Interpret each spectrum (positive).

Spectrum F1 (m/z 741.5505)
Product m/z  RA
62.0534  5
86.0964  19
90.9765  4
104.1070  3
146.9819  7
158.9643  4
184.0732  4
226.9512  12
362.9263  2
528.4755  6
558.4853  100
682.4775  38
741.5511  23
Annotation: Probably SM 34:1;O3, C39H79N2O7P, as [M+Na]+. It comes off at 18.0 min.
Peaks:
741.5511: C39H79N2NaO7P+ precursor
682.4775: C36H70NNaO7P+ (loss of C3H9N)
558.4853: C34H65NNaO3+ (loss of C5H14NO4P)
528.4755: C33H63NNaO2+
146.9819: C2H5NaO4P+
86.0964: C5H12N+

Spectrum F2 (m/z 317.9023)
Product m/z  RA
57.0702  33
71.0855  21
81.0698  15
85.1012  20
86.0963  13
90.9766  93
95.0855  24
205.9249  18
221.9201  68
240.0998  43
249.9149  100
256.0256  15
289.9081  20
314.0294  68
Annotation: Reads as inorganic or metal-containing ion. This scan alone may not settle the call. It comes off at 18.0 min.

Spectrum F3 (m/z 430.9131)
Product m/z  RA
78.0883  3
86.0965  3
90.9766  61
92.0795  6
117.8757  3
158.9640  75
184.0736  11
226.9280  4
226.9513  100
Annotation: Reads as inorganic or metal-containing ion. It comes off at 18.0 min.

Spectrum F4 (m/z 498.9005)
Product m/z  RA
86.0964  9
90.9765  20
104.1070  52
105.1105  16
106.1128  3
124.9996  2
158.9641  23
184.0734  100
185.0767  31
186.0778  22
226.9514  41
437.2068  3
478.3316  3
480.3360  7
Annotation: Reads as inorganic or metal-containing ion. This scan alone may not settle the call. It comes off at 18.0 min.

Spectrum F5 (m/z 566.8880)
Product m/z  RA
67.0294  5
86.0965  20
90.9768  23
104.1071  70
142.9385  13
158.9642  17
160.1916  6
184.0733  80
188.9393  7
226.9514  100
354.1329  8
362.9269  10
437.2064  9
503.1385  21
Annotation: Reads as inorganic or metal-containing ion. This scan alone may not settle the call. It comes off at 18.0 min.

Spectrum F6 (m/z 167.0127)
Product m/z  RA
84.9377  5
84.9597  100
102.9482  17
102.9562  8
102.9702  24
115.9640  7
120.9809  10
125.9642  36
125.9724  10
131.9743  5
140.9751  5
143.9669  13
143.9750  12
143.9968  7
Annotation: Reads as inorganic or metal-containing ion. It comes off at 18.0 min.

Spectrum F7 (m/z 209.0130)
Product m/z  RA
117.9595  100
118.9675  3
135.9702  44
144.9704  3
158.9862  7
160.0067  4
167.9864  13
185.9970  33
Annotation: Reads as inorganic or metal-containing ion. It comes off at 18.0 min.

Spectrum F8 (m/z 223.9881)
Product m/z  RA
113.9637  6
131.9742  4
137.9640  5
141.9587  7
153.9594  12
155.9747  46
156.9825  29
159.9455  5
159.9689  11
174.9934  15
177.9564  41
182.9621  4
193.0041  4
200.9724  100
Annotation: Reads as inorganic or metal-containing ion. It comes off at 18.0 min.

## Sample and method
Sample origin: Homo sapiens
Sample metadata: material: serum; method: LC-MS/MS positive, data-dependent MS2 setting IE0
Data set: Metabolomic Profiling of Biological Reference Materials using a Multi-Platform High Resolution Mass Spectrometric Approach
Tags: Metabolomics, Biofluid
